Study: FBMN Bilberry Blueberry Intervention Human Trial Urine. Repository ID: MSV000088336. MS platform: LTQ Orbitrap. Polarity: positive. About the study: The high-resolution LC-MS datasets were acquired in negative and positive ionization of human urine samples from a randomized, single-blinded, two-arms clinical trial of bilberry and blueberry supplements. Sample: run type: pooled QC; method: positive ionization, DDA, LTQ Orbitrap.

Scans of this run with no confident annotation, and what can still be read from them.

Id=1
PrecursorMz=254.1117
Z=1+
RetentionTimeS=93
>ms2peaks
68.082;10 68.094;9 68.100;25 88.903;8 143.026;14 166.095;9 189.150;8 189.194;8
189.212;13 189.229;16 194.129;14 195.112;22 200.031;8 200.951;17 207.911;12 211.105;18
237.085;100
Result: Composition C9H17N3NaO4+; not identified further. This ion alone may not settle the call. Much of the strong signal is not assigned to this ion.

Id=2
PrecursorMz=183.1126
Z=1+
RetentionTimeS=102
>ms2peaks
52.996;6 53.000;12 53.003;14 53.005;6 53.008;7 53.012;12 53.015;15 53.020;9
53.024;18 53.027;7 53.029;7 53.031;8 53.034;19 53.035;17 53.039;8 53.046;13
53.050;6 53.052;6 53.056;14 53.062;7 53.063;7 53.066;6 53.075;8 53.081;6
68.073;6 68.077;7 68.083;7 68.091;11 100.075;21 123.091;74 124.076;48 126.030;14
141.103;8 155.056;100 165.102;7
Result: Ion C9H15N2O2+, likely [M+H]+ of C9H14N2O2; structure open. Much of the strong signal is not assigned to this ion.

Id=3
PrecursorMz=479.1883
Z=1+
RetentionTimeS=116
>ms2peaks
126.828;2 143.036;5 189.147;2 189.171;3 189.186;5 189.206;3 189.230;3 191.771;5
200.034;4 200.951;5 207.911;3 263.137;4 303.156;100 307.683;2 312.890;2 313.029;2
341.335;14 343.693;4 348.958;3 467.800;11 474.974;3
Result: Ion formula probably C22H32NaO10+. Estimated probability 0.59.
Peaks:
303.156: C16H24NaO4+

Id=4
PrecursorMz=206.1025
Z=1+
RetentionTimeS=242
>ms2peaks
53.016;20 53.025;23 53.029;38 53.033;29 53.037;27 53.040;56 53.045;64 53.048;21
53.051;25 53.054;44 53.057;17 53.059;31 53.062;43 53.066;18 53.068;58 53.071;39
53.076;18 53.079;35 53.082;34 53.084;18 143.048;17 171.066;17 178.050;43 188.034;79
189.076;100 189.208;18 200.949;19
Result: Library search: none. No confident formula. Mass differences fit NH3 to 189.076, H2O + NH3 to 171.066.

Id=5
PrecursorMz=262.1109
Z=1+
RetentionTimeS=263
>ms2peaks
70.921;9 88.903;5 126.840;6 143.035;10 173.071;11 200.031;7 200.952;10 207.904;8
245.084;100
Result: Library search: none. Formula candidates: C11H20NO4S+ 0.13. Mass differences fit NH3 to 245.084.

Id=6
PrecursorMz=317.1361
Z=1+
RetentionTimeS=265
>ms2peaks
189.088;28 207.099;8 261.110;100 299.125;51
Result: Ion formula probably C16H22NaO5+. Estimated probability 0.57.
Peaks:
299.125: C16H20NaO4+ (loss of H2O)
261.110: C13H18NaO4+ (loss of C3H4O)
207.099: C10H16NaO3+
189.088: C10H14NaO2+

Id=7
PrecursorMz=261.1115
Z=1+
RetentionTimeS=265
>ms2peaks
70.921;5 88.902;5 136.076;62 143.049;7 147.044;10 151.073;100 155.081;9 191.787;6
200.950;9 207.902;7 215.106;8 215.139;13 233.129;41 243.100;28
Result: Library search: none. No confident formula. Mass differences fit H2O to 243.100.

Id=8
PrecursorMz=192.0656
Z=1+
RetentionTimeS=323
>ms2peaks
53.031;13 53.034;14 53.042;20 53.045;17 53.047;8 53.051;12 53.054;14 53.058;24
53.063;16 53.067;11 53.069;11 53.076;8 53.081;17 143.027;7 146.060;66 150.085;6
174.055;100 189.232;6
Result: Ion C10H10NO3+, likely [M+H]+ of C10H9NO3; structure open. Much of the strong signal is not assigned to this ion.
